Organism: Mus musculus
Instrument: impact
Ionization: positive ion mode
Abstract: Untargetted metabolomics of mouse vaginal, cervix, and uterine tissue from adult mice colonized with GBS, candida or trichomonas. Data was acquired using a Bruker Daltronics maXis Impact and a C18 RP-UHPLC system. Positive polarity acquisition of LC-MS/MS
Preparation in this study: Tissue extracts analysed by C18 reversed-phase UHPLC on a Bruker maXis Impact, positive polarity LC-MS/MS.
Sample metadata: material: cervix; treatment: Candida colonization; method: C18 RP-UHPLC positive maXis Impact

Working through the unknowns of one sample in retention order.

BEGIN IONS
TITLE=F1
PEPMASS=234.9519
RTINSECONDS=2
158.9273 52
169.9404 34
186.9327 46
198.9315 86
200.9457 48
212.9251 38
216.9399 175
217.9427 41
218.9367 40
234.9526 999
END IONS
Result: Likely inorganic or metal-containing ion. (p = 0.80)

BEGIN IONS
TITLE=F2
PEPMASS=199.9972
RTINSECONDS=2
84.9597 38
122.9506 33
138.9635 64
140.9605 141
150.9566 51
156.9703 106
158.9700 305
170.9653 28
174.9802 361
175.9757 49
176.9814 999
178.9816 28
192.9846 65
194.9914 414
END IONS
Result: Likely inorganic or metal-containing ion. (p = 0.80)

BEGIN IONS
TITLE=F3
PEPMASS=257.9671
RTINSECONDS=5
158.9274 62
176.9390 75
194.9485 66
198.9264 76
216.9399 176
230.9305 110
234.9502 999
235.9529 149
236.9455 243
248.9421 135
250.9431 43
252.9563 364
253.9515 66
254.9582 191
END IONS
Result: Likely inorganic or metal-containing ion. (p = 0.80)
